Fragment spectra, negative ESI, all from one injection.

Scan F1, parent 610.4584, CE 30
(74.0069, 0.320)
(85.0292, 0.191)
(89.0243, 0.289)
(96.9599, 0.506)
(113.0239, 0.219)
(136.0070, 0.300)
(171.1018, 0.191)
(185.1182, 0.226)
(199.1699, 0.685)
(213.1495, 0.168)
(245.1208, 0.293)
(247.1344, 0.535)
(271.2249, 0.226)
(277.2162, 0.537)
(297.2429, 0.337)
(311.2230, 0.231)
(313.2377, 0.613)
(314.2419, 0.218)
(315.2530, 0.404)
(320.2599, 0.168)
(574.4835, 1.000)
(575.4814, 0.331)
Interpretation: Fragments with one fitting formula: 171.1018 C9H15O3-, 113.0239 C5H5O3-, 89.0243 C3H5O3-, 85.0292 C4H5O2-. Possible markers: 113.0239 (hexuronic acid or hexose fragment), 89.0243 (lactate). Formula: undetermined. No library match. RT = 291 s

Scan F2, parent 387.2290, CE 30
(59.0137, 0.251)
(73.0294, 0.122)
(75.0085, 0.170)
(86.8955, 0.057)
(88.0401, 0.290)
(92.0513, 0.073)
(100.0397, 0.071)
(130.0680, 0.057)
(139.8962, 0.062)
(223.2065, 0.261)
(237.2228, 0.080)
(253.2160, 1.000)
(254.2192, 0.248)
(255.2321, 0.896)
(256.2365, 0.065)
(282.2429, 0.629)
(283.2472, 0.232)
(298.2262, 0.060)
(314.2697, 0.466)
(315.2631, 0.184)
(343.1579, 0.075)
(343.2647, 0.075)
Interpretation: Fragments with one fitting formula: 100.0397 C4H6NO2-, 88.0401 C3H6NO2-, 75.0085 C2H3O3-, 73.0294 C3H5O2-, 59.0137 C2H3O2-. Formula: undetermined. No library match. RT = 291 s

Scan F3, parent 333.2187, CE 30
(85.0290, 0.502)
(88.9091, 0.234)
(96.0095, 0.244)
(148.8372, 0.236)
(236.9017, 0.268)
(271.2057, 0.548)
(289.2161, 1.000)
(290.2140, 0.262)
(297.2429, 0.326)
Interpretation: The ion is C18H34ClO3-. A better scan would help confirm this. RT = 291 s

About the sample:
Organism or sample type: Medicago sativa (alfalfa silage)
Acquired on: Thermo Orbitrap Exploris 120
Material: alfalfa silage
Method: negative mode
Treatment: no inoculation (water spray control)
Sample: factor: No inoculation; chromatography: Reversed phase; Phenomenex Kinetex HILIC (50 x 2.1 mm, 2.6 μm); sample source: CK Silage
Title: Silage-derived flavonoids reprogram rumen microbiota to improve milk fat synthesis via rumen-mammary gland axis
